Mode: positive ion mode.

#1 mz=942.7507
267.2827=34
285.2205=37
335.2725=36
337.3595=23
339.2832=133
359.3229=21
361.3538=34
595.5584=48
597.5592=80 <C41H73O2+>
621.5384=567 <C46H69+>
622.3070=23
623.5364=999 <C42H71O3+>
624.2515=25
625.5779=38
643.5654=83 <C42H75O4+>
645.6380=24
647.5397=91
907.7770=60
925.1262=101
925.8389=507
Tentative composition C61H100NO6+. RT 26.5 min.

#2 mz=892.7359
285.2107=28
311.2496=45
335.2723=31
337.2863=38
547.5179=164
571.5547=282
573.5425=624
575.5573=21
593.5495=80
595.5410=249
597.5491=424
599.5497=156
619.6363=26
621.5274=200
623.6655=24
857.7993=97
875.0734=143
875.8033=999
Tentative composition C57H98NO6+. A better scan would help confirm this. RT 26.5 min.

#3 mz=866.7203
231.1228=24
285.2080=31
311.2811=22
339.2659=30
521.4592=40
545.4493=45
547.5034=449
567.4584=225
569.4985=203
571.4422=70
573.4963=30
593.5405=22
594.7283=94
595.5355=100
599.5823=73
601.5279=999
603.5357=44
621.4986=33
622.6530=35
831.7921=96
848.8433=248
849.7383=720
Ion formula C55H96NO6+; adduct and structure open. A better scan would help confirm this. RT 26.5 min.

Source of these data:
Source given for the study: soil microbial community
Acquired on: LTQ Orbitrap Velos Pro
Preparation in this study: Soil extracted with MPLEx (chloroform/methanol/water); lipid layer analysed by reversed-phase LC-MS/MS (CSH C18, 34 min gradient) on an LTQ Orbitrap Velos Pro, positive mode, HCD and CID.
Sample metadata: material: arid grassland soil; time: 10 min after wet-up; method: LC-MS/MS positive mode, reversed-phase lipidomics; treatment: rewetting with water to 19% gravimetric water
Title: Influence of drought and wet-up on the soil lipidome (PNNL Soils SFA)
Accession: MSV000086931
